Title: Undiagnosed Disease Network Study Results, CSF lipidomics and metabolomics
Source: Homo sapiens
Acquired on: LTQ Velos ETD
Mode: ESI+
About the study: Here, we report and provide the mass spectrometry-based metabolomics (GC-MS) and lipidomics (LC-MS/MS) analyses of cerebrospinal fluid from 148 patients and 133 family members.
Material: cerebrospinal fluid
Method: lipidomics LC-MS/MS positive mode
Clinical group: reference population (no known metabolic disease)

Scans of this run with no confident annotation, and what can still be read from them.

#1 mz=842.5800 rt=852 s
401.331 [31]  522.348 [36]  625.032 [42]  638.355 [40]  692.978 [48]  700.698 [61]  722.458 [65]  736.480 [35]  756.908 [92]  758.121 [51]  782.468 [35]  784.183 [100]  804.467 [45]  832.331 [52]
Best ion formula, uncertain: C50H76N5O6+. This ion alone may not settle the call. Some main peaks are unassigned, so the spectrum may be mixed.

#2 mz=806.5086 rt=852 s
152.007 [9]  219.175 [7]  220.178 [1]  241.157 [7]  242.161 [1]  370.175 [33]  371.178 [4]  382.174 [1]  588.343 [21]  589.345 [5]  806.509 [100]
Tentatively CC(C)Cc1cc(Cn2c(=O)n(Cc3cc(CC(C)C)c(O)c(C(C)(C)C)c3)c(=O)n(Cc3cc(CC(C)C)c(O)c(C(C)(C)C)c3)c2=O)cc(C(C)(C)C)c1O or a related isomer (C48H69N3O6, [M+Na]+). Likely class: Benzene and substituted derivatives.
Structure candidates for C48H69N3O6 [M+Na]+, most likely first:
Irganox 3114, CC(C)(C)c1cc(Cn2c(=O)n(Cc3cc(C(C)(C)C)c(O)c(C(C)(C)C)c3)c(=O)n(Cc3cc(C(C)(C)C)c(O)c(C(C)(C)C)c3)c2=O)cc(C(C)(C)C)c1O 0.30
CC(C)Cc1cc(Cn2c(=O)n(Cc3cc(CC(C)C)c(O)c(C(C)(C)C)c3)c(=O)n(Cc3cc(CC(C)C)c(O)c(C(C)(C)C)c3)c2=O)cc(C(C)(C)C)c1O 0.03
not listed 0.67

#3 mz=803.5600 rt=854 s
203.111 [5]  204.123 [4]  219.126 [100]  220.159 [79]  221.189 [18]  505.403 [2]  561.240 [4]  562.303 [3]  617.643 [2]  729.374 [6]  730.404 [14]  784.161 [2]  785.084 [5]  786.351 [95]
Best ion formula, uncertain: C48H73N4O6+. The selected precursor is its M+2 isotope peak.

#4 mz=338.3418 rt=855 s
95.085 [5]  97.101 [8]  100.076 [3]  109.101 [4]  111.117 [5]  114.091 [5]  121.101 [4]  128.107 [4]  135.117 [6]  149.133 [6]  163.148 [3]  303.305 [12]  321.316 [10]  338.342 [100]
Fragments: 321.316 C22H41O+, 303.305 C22H39+, 135.117 C10H15+, 97.101 C7H13+. A weak lead: FA 22:1 amide, C22H43NO, [M+H]+.

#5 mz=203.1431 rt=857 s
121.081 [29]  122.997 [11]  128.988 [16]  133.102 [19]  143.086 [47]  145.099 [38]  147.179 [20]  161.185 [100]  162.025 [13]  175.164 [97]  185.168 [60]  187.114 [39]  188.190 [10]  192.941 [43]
Best ion formula, uncertain: C14H19O+. This spectrum alone may not be enough to confirm it. Some main peaks are unassigned, so the spectrum may be mixed.

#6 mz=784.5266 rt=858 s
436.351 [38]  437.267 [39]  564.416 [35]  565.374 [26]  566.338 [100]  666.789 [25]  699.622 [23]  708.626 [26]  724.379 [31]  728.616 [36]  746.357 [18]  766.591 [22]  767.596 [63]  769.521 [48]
Best ion formula, uncertain: C48H70N3O6+. This ion alone may not settle the call.

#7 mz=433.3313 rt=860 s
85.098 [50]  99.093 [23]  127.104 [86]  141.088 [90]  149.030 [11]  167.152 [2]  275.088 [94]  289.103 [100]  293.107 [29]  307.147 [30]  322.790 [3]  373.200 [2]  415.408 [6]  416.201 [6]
Best ion formula, uncertain: C27H45O4+. This scan alone may not settle the call. Some main peaks are unassigned, so the spectrum may be mixed.

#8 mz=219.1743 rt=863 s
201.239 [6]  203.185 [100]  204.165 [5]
Best ion formula, uncertain: C15H23O+.
